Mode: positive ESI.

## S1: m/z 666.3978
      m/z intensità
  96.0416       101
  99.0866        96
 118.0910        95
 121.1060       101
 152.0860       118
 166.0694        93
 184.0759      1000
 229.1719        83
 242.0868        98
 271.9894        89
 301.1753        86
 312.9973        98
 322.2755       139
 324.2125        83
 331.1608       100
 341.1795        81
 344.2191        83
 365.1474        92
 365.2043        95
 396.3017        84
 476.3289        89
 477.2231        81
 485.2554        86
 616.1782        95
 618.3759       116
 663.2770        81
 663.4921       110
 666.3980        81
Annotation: Probably PC 24:2;O3, C32H60NO11P, as [M+H]+. This scan alone may not settle the call. Eluted at 7.1 min.
Peaks:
  666.3980: C32H61NO11P+ precursor
  618.3759: C31H57NO9P+
  477.2231: C22H38O9P+
  344.2191: C14H35NO6P+
  322.2755: C20H36NO2+
  242.0868: C7H16NO8+

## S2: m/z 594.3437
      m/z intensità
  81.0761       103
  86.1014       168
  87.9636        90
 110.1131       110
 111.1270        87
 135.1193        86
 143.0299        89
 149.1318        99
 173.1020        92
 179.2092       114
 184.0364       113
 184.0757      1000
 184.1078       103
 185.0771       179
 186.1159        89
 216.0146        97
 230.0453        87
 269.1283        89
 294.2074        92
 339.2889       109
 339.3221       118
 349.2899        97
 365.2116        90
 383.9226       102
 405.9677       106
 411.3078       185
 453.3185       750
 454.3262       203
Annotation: Small ions: 149.1318 C11H17+. Eluted at 7.2 min.

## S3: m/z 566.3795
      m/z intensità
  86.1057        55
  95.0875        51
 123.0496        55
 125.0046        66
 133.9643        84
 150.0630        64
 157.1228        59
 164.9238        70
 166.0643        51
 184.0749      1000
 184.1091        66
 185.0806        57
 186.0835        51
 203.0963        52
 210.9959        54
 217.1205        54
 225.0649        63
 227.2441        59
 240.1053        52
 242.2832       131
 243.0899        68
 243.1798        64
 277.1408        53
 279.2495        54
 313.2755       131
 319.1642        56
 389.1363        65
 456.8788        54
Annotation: Best ion formula, uncertain: C28H57NO8P+. Likely class: Glycerophospholipids. Eluted at 7.2 min.
Peaks:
  313.2755: C19H37O3+
  242.2832: C16H36N+
  184.1091: C6H19NO3P+
  166.0643: C12H8N+
  157.1228: C9H17O2+
  133.9643: C2HNO4P+

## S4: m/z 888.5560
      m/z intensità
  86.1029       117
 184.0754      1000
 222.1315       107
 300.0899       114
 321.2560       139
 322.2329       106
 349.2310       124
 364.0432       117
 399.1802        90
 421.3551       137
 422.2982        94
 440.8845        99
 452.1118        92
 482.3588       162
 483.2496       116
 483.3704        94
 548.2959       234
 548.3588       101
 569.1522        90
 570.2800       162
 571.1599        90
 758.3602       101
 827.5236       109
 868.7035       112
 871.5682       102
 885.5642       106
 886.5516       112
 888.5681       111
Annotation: Best ion formula, uncertain: C46H83NO13P+. This scan alone may not settle the call. Eluted at 7.4 min.
Peaks:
  888.5681: C46H83NO13P+ precursor
  483.2496: C25H40O7P+
  482.3588: C24H53NO6P+
  421.3551: C26H47NO3+•
  300.0899: C17H17O3P+•

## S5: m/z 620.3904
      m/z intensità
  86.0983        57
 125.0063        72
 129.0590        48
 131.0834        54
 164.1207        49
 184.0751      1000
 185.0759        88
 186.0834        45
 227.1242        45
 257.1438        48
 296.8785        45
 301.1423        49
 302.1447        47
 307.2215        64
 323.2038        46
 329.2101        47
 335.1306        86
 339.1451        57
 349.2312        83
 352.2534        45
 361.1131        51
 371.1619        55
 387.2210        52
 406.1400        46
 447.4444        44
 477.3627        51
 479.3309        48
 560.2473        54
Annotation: Best ion formula, uncertain: C31H59NO9P+. Eluted at 7.4 min.
Peaks:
  479.3309: C28H48O4P+

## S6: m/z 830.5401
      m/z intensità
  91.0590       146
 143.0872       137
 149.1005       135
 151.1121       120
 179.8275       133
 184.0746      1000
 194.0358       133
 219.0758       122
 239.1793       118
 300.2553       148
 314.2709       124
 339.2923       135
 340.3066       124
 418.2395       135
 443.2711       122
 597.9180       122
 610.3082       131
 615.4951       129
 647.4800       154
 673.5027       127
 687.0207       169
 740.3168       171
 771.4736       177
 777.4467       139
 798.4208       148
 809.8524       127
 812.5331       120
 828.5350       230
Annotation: Mass differences fit H2O to 812.5331. Small ions: 151.1121 C10H15O+. Eluted at 7.9 min.

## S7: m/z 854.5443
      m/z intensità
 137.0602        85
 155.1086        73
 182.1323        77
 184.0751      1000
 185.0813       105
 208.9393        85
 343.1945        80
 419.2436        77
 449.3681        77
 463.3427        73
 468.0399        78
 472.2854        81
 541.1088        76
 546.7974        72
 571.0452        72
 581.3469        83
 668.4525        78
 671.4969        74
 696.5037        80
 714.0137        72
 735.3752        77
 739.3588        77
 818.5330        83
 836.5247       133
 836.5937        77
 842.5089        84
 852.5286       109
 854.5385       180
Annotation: Tentatively the lipid PC 38:7;O3 (C46H78NO11P, [M+H]+). The selected precursor is its M+2 isotope peak. Eluted at 8.2 min.

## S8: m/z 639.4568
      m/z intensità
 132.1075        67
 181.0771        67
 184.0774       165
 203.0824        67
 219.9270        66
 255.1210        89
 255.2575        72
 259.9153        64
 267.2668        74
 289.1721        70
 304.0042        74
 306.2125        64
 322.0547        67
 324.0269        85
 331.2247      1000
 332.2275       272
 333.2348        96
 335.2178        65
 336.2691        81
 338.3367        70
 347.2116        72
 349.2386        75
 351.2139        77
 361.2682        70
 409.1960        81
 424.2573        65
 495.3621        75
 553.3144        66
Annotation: Best ion formula, uncertain: C38H64NaO6+. This scan alone may not settle the call. Eluted at 8.3 min.
Peaks:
  351.2139: C18H32NaO5+
  349.2386: C21H33O4+
  335.2178: C18H32NaO4+
  267.2668: C18H35O+
  255.1210: C11H20NaO5+

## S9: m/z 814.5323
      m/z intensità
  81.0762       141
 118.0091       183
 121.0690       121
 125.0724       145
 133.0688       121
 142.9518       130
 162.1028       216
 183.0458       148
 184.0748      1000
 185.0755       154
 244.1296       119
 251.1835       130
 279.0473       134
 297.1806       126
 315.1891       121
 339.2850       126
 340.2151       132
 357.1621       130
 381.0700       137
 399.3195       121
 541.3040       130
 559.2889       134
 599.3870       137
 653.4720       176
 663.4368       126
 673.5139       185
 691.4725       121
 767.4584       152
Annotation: Best ion formula, uncertain: C45H78NNaO8P+. Another ion of the same compound would help confirm this. Eluted at 8.4 min.
Peaks:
  541.3040: C30H47NaO5P+
  339.2850: C19H40NaO3+

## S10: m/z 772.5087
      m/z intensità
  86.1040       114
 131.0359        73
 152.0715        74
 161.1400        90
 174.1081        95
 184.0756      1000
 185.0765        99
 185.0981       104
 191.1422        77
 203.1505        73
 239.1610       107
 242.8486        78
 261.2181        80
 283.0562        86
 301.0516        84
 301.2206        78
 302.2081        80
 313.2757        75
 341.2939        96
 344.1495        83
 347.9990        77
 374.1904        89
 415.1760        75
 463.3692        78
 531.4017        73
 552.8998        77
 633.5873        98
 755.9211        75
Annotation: Best ion formula, uncertain: C41H75NO10P+. Eluted at 8.9 min.
Peaks:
  531.4017: C33H55O5+
  415.1760: C23H27O7+
  374.1904: C28H24N+
  344.1495: C19H22NO5+
  283.0562: C9H16O8P+
  191.1422: C13H19O+
  152.0715: C8H10NO2+

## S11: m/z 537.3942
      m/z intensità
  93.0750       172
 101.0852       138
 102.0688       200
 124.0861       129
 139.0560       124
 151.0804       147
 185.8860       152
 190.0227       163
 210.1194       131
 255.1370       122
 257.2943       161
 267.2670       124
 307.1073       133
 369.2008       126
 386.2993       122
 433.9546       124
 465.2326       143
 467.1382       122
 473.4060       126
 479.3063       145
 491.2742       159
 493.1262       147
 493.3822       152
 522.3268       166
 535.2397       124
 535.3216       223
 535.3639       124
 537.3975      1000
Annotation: Best ion formula, uncertain: C35H53O4+. This scan alone may not settle the call. Much of the strong signal is not assigned to this ion. Eluted at 9.1 min.

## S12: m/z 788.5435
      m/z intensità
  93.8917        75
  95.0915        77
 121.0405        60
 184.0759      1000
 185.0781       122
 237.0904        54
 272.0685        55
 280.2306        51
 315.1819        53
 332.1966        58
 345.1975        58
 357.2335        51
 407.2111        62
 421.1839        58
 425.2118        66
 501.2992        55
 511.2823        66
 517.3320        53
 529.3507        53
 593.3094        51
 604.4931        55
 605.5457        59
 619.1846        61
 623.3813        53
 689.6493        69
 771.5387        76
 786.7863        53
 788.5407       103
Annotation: Best ion formula, uncertain: C42H79NO10P+. Likely class: Glycerophospholipids. Eluted at 9.4 min.
Peaks:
  788.5407: C42H79NO10P+ precursor
  604.4931: C37H66NO5+
  529.3507: C25H54O9P+
  517.3320: C27H50O7P+
  501.2992: C26H46O7P+
  332.1966: C16H31NO4P+
  315.1819: C16H27O6+
  272.0685: C11H15NO5P+
  237.0904: C16H13O2+

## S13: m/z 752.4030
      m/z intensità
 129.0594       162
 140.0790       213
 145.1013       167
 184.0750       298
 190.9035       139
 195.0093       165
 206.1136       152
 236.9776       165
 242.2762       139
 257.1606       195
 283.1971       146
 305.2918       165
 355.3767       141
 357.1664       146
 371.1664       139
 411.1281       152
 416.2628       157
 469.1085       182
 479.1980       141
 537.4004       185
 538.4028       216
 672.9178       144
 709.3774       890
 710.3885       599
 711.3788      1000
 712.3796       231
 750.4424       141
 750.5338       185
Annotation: Small ions: 145.1013 C11H13+. Eluted at 9.6 min.

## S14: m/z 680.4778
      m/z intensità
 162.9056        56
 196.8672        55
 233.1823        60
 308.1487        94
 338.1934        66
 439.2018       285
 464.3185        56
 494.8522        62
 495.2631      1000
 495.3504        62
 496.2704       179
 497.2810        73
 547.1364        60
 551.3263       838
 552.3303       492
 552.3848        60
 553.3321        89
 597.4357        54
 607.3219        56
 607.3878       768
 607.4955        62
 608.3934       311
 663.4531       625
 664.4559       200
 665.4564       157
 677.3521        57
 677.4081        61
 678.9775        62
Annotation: [M+NH4]+ of C42H63O4P, probably Tris(2,4-di-tert-butylphenyl)phosphate, CC(C)(C)c1ccc(OP(=O)(Oc2ccc(C(C)(C)C)cc2C(C)(C)C)Oc2ccc(C(C)(C)C)cc2C(C)(C)C)c(C(C)(C)C)c1. Likely class: Organic phosphoric acids and derivatives. Eluted at 10.5 min.
Structure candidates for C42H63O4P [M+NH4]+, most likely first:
  Tris(2,4-di-tert-butylphenyl)phosphate, CC(C)(C)c1ccc(OP(=O)(Oc2ccc(C(C)(C)C)cc2C(C)(C)C)Oc2ccc(C(C)(C)C)cc2C(C)(C)C)c(C(C)(C)C)c1: 72%
  something else: 28%
Peaks:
  665.4564: C41H64NO4P+•
  663.4531: C42H64O4P+
  607.3878: C38H56O4P+
  551.3263: C34H48O4P+
  497.2810: C30H42O4P+
  495.2631: C30H40O4P+
  439.2018: C26H32O4P+

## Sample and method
Species: Mus musculus
Mass spectrometer: maXis
This injection: extract: ethanol-water (9:1); method: extraction ethanol-water (9:1); C18 positive ESI; sex: female; genotype: specific pathogen free; health: healthy
Study: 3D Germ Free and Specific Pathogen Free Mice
